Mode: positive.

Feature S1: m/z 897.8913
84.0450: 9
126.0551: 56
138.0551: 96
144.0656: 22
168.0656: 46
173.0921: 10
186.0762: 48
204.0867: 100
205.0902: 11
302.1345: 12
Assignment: Low-mass fragments fit 173.0921 C7H13N2O3+, 168.0656 C8H10NO3+, 144.0656 C6H10NO3+, 138.0551 C7H8NO2+, 126.0551 C6H8NO2+, 84.0450 C4H6NO+. It comes off at 956 s.

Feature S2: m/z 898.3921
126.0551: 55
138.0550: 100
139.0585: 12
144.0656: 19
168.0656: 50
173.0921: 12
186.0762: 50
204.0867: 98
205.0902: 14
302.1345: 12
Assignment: Low-mass fragments fit 173.0921 C7H13N2O3+, 168.0656 C8H10NO3+, 144.0656 C6H10NO3+, 138.0550 C7H8NO2+, 126.0551 C6H8NO2+. It comes off at 957 s.

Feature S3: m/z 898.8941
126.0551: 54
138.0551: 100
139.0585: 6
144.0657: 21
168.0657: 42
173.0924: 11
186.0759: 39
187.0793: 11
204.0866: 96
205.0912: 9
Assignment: Low-mass fragments fit 173.0924 C7H13N2O3+, 168.0657 C8H10NO3+, 144.0657 C6H10NO3+, 138.0551 C7H8NO2+, 126.0551 C6H8NO2+. It comes off at 957 s.

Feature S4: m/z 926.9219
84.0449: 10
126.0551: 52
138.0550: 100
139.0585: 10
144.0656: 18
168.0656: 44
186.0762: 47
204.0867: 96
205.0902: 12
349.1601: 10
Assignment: Low-mass fragments fit 168.0656 C8H10NO3+, 144.0656 C6H10NO3+, 138.0550 C7H8NO2+, 126.0551 C6H8NO2+, 84.0449 C4H6NO+. It comes off at 959 s.

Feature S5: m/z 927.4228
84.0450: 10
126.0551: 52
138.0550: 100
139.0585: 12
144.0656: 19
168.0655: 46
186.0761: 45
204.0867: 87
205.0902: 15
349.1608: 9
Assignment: Low-mass fragments fit 168.0655 C8H10NO3+, 144.0656 C6H10NO3+, 138.0550 C7H8NO2+, 126.0551 C6H8NO2+, 84.0450 C4H6NO+. It comes off at 962 s.

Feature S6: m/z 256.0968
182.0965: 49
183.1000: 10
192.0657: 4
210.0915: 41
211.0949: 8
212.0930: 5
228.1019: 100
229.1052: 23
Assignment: Tentative composition C15H14NO3+. Estimated probability 0.77. It comes off at 967 s.
Assigned peaks: 228.1019 C14H14NO2+ (loss of CO); 210.0915 C14H12NO+ (loss of CH2O2); 192.0657 C10H10NO3+ (loss of C5H4); 182.0965 C13H12N+ (loss of C2H2O3)

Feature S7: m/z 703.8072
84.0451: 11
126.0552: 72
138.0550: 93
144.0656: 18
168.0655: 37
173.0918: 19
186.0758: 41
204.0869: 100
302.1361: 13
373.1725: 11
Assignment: Low-mass fragments fit 173.0918 C7H13N2O3+, 168.0655 C8H10NO3+, 144.0656 C6H10NO3+, 138.0550 C7H8NO2+, 126.0552 C6H8NO2+, 84.0451 C4H6NO+. It comes off at 967 s.

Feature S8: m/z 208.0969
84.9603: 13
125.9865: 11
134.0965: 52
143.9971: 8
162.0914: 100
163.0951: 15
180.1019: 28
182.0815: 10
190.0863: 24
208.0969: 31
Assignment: Ion C11H14NO3+, likely [M+H]+ of C11H13NO3; structure open. Estimated probability 0.76. It comes off at 968 s.
Assigned peaks: 208.0969 C11H14NO3+ (precursor); 190.0863 C11H12NO2+ (loss of H2O); 182.0815 C9H12NO3+ (loss of C2H2); 180.1019 C10H14NO2+ (loss of CO); 162.0914 C10H12NO+ (loss of CH2O2); 134.0965 C9H12N+ (loss of C2H2O3)

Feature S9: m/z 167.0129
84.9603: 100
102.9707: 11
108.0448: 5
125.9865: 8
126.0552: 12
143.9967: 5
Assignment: Reads as calcium adduct ion (CaC5H7N2O2+). Estimated probability 0.89. It comes off at 968 s.

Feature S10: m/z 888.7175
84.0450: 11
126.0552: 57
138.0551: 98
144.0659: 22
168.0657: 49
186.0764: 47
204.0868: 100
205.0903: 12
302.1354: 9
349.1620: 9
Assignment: Low-mass fragments fit 168.0657 C8H10NO3+, 144.0659 C6H10NO3+, 138.0551 C7H8NO2+, 126.0552 C6H8NO2+, 84.0450 C4H6NO+. It comes off at 968 s.

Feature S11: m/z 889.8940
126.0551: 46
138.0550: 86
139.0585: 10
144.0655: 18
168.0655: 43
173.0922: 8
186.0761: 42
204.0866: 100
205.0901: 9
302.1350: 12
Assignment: Low-mass fragments fit 173.0922 C7H13N2O3+, 168.0655 C8H10NO3+, 144.0655 C6H10NO3+, 138.0550 C7H8NO2+, 126.0551 C6H8NO2+. It comes off at 969 s.

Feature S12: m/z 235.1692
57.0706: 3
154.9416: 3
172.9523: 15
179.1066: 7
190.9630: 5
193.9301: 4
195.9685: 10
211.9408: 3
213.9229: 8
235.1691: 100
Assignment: Low-mass fragments fit 57.0706 C4H9+. It comes off at 970 s.

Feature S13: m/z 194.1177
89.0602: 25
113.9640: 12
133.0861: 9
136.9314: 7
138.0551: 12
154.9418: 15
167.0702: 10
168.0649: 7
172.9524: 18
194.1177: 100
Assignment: Ion C11H16NO2+, likely [M+H]+ of C11H15NO2; structure open. It comes off at 973 s.

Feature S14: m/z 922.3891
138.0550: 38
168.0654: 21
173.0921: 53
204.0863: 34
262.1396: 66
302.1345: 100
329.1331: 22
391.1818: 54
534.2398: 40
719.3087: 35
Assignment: Low-mass fragments fit 173.0921 C7H13N2O3+, 138.0550 C7H8NO2+. It comes off at 974 s.

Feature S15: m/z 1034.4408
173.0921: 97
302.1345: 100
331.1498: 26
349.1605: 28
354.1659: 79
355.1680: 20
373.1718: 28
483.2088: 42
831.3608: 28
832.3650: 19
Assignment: Low-mass fragments fit 173.0921 C7H13N2O3+. It comes off at 980 s.

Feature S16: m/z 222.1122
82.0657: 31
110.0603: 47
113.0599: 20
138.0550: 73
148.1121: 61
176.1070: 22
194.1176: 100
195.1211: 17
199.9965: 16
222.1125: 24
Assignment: Ion C12H16NO3+, likely [M+H]+ of C12H15NO3; structure open. Estimated probability 0.82. It comes off at 992 s.
Assigned peaks: 222.1125 C12H16NO3+ (precursor); 194.1176 C11H16NO2+ (loss of CO); 176.1070 C11H14NO+ (loss of CH2O2); 148.1121 C10H14N+ (loss of C2H2O3); 138.0550 C7H8NO2+ (loss of C5H8O); 113.0599 C6H9O2+; 110.0603 C6H8NO+; 82.0657 C5H8N+

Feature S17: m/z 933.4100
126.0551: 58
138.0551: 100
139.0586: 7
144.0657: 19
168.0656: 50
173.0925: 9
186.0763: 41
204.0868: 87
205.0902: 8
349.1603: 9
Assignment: Low-mass fragments fit 173.0925 C7H13N2O3+, 168.0656 C8H10NO3+, 144.0657 C6H10NO3+, 138.0551 C7H8NO2+, 126.0551 C6H8NO2+. It comes off at 996 s.

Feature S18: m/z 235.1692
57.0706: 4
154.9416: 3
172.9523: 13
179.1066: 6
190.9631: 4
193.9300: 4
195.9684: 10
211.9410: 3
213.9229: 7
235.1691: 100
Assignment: Low-mass fragments fit 57.0706 C4H9+. It comes off at 997 s.

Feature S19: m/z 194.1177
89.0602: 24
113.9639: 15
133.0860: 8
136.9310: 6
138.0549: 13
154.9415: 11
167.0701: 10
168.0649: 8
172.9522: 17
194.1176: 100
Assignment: Tentative composition C11H16NO2+. It comes off at 999 s.

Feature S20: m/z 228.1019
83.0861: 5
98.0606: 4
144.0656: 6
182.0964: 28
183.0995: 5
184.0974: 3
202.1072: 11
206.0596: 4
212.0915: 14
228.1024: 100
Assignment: Ion C14H14NO2+, likely [M+H]+ of C14H13NO2; structure open. It comes off at 1000 s.

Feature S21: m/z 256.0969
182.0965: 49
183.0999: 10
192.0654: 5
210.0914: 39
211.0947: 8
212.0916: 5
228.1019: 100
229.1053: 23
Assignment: Tentative composition C15H14NO3+. Estimated probability 0.77. It comes off at 1002 s.
Assigned peaks: 228.1019 C14H14NO2+ (loss of CO); 210.0914 C14H12NO+ (loss of CH2O2); 192.0654 C10H10NO3+ (loss of C5H4); 182.0965 C13H12N+ (loss of C2H2O3)

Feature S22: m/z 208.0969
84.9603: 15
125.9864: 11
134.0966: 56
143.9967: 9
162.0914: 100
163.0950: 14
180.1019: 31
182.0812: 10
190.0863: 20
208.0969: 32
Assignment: Ion C11H14NO3+, likely [M+H]+ of C11H13NO3; structure open. Estimated probability 0.73. It comes off at 1004 s.
Assigned peaks: 208.0969 C11H14NO3+ (precursor); 190.0863 C11H12NO2+ (loss of H2O); 182.0812 C9H12NO3+ (loss of C2H2); 180.1019 C10H14NO2+ (loss of CO); 162.0914 C10H12NO+ (loss of CH2O2); 134.0966 C9H12N+ (loss of C2H2O3)

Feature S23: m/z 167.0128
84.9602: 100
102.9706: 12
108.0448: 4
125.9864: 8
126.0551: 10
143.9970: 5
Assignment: Reads as calcium adduct ion (CaC5H7N2O2+). Estimated probability 0.89. It comes off at 1012 s.

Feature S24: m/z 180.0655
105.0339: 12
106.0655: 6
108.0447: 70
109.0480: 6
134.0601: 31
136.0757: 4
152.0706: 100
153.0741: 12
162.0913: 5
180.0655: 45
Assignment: Ion C9H10NO3+, likely [M+H]+ of C9H9NO3; structure open. Estimated probability 0.90. It comes off at 1018 s.
Assigned peaks: 180.0655 C9H10NO3+ (precursor); 152.0706 C8H10NO2+ (loss of CO); 136.0757 C8H10NO+ (loss of CO2); 134.0601 C8H8NO+ (loss of CH2O2); 108.0447 C6H6NO+ (loss of C3H4O2); 106.0655 C7H8N+ (loss of C2H2O3); 105.0339 C7H5O+ (loss of C2H5NO2)

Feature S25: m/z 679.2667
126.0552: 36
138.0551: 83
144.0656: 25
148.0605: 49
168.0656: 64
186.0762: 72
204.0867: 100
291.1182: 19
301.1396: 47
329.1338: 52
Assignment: Low-mass fragments fit 168.0656 C8H10NO3+, 144.0656 C6H10NO3+, 138.0551 C7H8NO2+, 126.0552 C6H8NO2+. It comes off at 1023 s.

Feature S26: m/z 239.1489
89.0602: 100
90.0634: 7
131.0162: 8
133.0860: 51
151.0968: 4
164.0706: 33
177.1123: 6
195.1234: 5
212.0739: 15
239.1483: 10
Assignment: Low-mass fragments fit 133.0860 C6H13O3+, 89.0602 C4H9O2+. Possible markers: 133.0860 (polyethylene glycol unit), 89.0602 (polyethylene glycol unit). It comes off at 1030 s.

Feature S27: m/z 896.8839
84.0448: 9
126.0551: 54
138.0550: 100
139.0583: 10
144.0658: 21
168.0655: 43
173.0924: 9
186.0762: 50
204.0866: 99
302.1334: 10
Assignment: Low-mass fragments fit 173.0924 C7H13N2O3+, 168.0655 C8H10NO3+, 144.0658 C6H10NO3+, 138.0550 C7H8NO2+, 126.0551 C6H8NO2+, 84.0448 C4H6NO+. It comes off at 1031 s.

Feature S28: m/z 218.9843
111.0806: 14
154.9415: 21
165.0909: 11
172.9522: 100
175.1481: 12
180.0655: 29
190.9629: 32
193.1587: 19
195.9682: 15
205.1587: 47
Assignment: Unknown. It comes off at 1032 s.

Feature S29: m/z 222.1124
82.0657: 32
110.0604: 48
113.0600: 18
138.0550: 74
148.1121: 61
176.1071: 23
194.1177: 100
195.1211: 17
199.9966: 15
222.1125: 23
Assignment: Ion C12H16NO3+, likely [M+H]+ of C12H15NO3; structure open. Estimated probability 0.82. It comes off at 1036 s.
Assigned peaks: 222.1125 C12H16NO3+ (precursor); 194.1177 C11H16NO2+ (loss of CO); 176.1071 C11H14NO+ (loss of CH2O2); 148.1121 C10H14N+ (loss of C2H2O3); 138.0550 C7H8NO2+ (loss of C5H8O); 113.0600 C6H9O2+; 110.0604 C6H8NO+; 82.0657 C5H8N+

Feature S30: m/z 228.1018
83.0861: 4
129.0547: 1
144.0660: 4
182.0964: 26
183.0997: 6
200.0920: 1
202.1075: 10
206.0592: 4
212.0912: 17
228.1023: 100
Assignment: Ion C14H14NO2+, likely [M+H]+ of C14H13NO2; structure open. It comes off at 1038 s.

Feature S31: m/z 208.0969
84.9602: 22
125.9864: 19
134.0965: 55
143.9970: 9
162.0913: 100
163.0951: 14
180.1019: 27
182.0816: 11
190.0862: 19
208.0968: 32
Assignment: Ion C11H14NO3+, likely [M+H]+ of C11H13NO3; structure open. Estimated probability 0.73. It comes off at 1041 s.
Assigned peaks: 208.0968 C11H14NO3+ (precursor); 190.0862 C11H12NO2+ (loss of H2O); 182.0816 C9H12NO3+ (loss of C2H2); 180.1019 C10H14NO2+ (loss of CO); 162.0913 C10H12NO+ (loss of CH2O2); 134.0965 C9H12N+ (loss of C2H2O3)

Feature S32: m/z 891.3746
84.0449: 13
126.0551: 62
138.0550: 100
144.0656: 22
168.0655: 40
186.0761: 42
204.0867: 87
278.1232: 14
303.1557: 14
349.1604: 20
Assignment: Low-mass fragments fit 168.0655 C8H10NO3+, 144.0656 C6H10NO3+, 138.0550 C7H8NO2+, 126.0551 C6H8NO2+, 84.0449 C4H6NO+. It comes off at 1043 s.

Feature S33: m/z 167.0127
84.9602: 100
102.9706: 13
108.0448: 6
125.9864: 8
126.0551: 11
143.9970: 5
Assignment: Reads as calcium adduct ion (CaC5H7N2O2+). Estimated probability 0.89. It comes off at 1055 s.

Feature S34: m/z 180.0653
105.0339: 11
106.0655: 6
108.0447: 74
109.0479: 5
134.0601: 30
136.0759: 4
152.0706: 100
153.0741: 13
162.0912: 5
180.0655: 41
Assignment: Ion C9H10NO3+, likely [M+H]+ of C9H9NO3; structure open. Estimated probability 0.90. It comes off at 1060 s.
Assigned peaks: 180.0655 C9H10NO3+ (precursor); 152.0706 C8H10NO2+ (loss of CO); 136.0759 C8H10NO+ (loss of CO2); 134.0601 C8H8NO+ (loss of CH2O2); 108.0447 C6H6NO+ (loss of C3H4O2); 106.0655 C7H8N+ (loss of C2H2O3); 105.0339 C7H5O+ (loss of C2H5NO2)

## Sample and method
Organism: Clostridium difficile
Acquired on: UHPLC dionex 3000- qExactive Focus
This injection: strain: 630Δerm; genotype: csfV ΔpgdA ΔpgdB triple mutant; medium: sporulation medium; material: peptidoglycan muropeptides from vegetative cells; time: 6 h exponential growth
Data set: 2020 LCMS CdifficilePGs deacetylation
MassIVE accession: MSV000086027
